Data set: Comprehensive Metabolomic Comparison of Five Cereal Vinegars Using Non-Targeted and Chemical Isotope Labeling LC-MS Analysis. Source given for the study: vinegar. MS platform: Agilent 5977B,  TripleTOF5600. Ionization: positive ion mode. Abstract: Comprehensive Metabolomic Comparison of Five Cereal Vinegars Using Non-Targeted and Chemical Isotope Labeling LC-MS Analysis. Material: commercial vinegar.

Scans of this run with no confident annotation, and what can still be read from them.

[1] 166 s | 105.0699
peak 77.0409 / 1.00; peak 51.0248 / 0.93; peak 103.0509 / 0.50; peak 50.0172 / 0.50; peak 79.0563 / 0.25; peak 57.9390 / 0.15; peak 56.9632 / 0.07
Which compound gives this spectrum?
Composition C8H9+; not identified further. A better scan would help confirm this. Some main peaks are unassigned, so the spectrum may be mixed.

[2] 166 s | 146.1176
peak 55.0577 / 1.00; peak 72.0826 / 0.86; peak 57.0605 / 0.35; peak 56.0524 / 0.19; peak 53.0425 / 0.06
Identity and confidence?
Tentative composition C7H16NO2+. This spectrum alone may not be enough to confirm it. Some main peaks are unassigned, so the spectrum may be mixed.

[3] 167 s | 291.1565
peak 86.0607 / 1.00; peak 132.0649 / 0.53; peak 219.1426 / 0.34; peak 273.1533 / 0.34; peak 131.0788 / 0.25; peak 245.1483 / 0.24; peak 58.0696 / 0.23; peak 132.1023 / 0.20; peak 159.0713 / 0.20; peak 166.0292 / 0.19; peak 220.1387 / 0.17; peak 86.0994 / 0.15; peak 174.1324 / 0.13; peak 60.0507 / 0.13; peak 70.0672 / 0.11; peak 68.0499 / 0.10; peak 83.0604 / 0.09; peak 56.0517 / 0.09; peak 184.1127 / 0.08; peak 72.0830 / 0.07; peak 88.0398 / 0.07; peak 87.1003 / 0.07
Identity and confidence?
Small ions: 132.1023 C6H14NO2+, 88.0398 C3H6NO2+, 86.0607 C4H8NO+, 83.0604 C4H7N2+, 68.0499 C4H6N+.

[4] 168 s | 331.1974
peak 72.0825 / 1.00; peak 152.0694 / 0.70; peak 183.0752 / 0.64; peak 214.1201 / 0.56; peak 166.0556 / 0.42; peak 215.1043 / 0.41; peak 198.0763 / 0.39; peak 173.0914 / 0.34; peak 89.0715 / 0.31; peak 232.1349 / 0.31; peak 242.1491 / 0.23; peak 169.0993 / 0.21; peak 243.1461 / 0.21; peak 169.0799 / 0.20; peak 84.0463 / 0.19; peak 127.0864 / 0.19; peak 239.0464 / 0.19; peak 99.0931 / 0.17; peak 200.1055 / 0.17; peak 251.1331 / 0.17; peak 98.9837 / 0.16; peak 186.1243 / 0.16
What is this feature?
Small ions: 89.0715 C3H9N2O+.

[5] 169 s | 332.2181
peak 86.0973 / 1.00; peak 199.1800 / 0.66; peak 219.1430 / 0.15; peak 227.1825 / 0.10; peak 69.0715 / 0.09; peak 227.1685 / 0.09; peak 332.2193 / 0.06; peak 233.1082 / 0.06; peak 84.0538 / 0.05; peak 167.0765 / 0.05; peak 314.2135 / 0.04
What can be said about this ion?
C15H30N3O5+; most likely C15H29N3O5 as [M+H]+. No structure assigned. Likely class: Polypeptides. A better scan would help confirm this. Estimated probability 0.93.
Ranked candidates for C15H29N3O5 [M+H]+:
  Ile-Ile-Ser, CCC(C)C(N)C(=O)NC(C(=O)NC(CO)C(=O)O)C(C)CC, p=0.08
  Ile-Leu-Ser, CCC(C)C(N)C(=O)NC(CC(C)C)C(=O)NC(CO)C(=O)O, p=0.07
  Leu-Ile-Ser, CCC(C)C(NC(=O)C(N)CC(C)C)C(=O)NC(CO)C(=O)O, p=0.06
  Leu-Leu-Ser, CC(C)CC(N)C(=O)NC(CC(C)C)C(=O)NC(CO)C(=O)O, p=0.05
  something else, p=0.74
Peak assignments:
  m/z 86.0973 C5H12N+
  m/z 199.1800 C11H23N2O+
  m/z 332.2193 C15H30N3O5+ (precursor)

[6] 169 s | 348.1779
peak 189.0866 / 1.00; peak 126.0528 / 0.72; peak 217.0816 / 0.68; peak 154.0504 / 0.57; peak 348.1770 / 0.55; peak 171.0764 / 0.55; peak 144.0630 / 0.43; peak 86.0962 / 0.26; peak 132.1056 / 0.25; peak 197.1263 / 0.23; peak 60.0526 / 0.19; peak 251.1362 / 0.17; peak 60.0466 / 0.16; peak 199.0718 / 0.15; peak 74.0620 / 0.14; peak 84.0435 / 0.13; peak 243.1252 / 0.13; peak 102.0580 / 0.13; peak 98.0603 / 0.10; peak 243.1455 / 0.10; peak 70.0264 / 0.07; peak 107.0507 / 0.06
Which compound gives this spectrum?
Small ions: 171.0764 C7H11N2O3+, 154.0504 C7H8NO3+, 98.0603 C5H8NO+, 86.0962 C5H12N+. Commonly read as 86.0962 (leucine or isoleucine immonium), though other structures fit.

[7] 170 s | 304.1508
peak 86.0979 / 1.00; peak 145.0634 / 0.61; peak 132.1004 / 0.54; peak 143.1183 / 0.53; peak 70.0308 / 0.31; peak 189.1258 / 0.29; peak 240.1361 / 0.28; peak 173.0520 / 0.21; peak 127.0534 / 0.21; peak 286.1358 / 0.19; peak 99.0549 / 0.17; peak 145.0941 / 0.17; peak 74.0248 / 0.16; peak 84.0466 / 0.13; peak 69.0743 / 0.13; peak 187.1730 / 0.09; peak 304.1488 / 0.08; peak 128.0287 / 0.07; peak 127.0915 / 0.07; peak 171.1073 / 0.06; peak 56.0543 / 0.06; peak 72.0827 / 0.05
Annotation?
Mass differences fit CH2O2 + H2O to 240.1361. Small ions: 143.1183 C7H15N2O+, 99.0549 C4H7N2O+.

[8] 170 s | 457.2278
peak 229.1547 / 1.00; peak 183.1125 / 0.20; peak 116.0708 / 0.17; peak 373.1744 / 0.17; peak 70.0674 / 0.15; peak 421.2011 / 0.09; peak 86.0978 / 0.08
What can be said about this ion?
C20H33N4O8+; most likely C20H32N4O8 as [M+H]+. No structure assigned. Estimated probability 0.89.
Peak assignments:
  m/z 116.0708 C5H10NO2+
  m/z 183.1125 C9H15N2O2+
  m/z 229.1547 C11H21N2O3+

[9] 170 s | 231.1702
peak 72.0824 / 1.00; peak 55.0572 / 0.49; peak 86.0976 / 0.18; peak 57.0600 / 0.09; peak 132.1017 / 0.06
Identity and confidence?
Composition C11H23N2O3+; not identified further. A better scan would help confirm this. Some main peaks are unassigned, so the spectrum may be mixed.

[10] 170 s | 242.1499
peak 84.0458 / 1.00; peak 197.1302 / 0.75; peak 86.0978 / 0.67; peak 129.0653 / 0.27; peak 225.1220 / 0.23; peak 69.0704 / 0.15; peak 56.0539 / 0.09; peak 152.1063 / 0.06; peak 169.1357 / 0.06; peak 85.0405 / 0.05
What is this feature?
Tentative composition C11H20N3O3+. Another ion of the same compound would help confirm this.

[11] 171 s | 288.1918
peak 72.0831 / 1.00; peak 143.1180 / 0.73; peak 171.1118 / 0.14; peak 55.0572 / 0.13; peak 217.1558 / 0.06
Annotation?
Composition C13H26N3O4+; not identified further. A better scan would help confirm this. Some main peaks are unassigned, so the spectrum may be mixed.

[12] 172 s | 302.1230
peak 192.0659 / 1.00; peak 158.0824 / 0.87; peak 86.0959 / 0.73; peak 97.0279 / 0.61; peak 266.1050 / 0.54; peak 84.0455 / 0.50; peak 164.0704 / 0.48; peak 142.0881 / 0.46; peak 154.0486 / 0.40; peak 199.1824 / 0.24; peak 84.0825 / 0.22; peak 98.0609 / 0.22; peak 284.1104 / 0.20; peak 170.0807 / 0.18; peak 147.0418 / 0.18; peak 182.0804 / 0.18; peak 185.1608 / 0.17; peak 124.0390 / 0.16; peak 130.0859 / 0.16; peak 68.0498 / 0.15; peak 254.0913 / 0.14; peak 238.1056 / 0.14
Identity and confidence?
Mass differences fit C5H8O4 to 170.0807. Small ions: 98.0609 C5H8NO+, 86.0959 C5H12N+, 68.0498 C4H6N+. Commonly read as 86.0959 (leucine or isoleucine immonium), though other structures fit.

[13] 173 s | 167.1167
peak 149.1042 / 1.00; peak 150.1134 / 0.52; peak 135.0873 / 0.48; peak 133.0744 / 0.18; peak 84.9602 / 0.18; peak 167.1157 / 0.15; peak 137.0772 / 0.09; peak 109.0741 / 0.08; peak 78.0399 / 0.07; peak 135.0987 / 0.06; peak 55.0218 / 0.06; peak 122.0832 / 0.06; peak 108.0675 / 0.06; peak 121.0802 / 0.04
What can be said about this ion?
Tentative composition C9H15N2O+. A better scan would help confirm this. Some main peaks are unassigned, so the spectrum may be mixed.

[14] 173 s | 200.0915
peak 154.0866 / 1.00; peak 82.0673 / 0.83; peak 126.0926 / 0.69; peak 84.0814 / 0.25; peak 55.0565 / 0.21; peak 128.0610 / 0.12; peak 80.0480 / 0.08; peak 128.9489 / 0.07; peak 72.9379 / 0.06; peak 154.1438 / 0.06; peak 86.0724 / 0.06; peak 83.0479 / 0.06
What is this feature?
Tentative composition C9H14NO4+.

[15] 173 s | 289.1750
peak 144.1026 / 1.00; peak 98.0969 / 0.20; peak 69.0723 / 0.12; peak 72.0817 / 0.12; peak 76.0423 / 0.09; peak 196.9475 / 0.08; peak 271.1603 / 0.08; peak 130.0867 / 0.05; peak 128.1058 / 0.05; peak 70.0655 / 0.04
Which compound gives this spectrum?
Ranked ion formulas (unconfirmed): C13H25N2O5+, score 0.67. If right, neutral C13H24N2O5, [M+H]+. Under C13H25N2O5+: assigned ions: 144.1026 C7H14NO2+, 130.0867 C6H12NO2+, 98.0969 C6H12N+, 72.0817 C4H10N+, 70.0655 C4H8N+.

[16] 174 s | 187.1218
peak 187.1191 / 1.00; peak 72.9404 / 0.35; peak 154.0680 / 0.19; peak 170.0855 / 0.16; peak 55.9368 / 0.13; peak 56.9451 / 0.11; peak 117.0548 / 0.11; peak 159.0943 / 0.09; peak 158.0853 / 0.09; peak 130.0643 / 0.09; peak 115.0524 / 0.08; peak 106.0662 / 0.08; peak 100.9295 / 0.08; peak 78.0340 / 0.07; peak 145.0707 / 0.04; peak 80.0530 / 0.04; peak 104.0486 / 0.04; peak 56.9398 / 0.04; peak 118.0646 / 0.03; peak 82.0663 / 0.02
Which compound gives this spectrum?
Small ions: 118.0646 C8H8N+, 117.0548 C5H9O3+, 78.0340 C5H4N+.

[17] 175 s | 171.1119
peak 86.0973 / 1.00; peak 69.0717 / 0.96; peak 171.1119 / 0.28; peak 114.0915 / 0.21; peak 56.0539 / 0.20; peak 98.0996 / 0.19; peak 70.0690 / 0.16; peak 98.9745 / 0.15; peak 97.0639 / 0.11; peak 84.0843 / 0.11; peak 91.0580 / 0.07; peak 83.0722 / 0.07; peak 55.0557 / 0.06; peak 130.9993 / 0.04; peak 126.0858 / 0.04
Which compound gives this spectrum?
Tentative composition C8H15N2O2+. May be an in-source fragment. Some main peaks are unassigned, so the spectrum may be mixed.

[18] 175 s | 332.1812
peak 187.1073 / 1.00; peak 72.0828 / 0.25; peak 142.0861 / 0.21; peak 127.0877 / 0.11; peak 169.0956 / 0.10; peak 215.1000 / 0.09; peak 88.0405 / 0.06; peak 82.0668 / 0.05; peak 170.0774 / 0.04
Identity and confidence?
Tentative composition C14H26N3O6+. This spectrum alone may not be enough to confirm it. Estimated probability 0.67.
Peak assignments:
  m/z 127.0877 C6H11N2O+
  m/z 142.0861 C7H12NO2+
  m/z 170.0774 C3H12N3O5+
  m/z 187.1073 C8H15N2O3+

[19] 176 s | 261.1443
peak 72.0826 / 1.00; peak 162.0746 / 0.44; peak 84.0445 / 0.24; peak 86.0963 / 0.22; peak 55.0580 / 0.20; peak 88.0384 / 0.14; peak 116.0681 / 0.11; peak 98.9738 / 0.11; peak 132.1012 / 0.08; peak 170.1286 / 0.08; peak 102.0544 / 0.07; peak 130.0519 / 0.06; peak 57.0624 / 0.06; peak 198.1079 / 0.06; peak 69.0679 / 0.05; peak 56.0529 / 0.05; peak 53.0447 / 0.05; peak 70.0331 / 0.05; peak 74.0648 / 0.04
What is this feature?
Composition C11H21N2O5+; not identified further. A better scan would help confirm this. Some main peaks are unassigned, so the spectrum may be mixed.

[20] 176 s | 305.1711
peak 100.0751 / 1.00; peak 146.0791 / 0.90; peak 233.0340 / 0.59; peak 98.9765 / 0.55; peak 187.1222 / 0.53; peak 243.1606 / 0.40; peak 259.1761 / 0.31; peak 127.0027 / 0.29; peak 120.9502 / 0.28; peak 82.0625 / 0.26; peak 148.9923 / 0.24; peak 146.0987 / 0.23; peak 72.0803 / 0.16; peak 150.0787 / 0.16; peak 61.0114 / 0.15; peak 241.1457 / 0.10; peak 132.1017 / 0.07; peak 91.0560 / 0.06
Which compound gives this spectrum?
Small ions: 127.0027 C5H3O4+, 72.0803 C4H10N+.

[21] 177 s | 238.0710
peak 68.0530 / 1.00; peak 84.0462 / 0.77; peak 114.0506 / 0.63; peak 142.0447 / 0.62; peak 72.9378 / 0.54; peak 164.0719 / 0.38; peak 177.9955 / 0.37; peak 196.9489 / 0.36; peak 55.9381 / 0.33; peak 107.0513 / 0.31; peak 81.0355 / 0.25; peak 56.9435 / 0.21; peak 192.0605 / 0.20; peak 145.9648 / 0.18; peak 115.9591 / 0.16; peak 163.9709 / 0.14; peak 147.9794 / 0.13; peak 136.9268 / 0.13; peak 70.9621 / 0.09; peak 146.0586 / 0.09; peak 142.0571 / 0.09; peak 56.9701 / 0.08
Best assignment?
Composition C11H12NO5+; not identified further. A better scan would help confirm this. Some main peaks are unassigned, so the spectrum may be mixed.

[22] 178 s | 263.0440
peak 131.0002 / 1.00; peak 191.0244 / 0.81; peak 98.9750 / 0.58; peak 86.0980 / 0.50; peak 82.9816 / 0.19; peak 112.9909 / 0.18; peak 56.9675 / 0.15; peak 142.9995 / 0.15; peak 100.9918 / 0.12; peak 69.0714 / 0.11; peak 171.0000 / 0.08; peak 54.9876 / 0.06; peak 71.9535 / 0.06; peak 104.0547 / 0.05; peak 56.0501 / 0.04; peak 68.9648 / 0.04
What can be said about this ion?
Mass differences fit C6H10O5 to 100.9918, C6H12O6 to 82.9816.
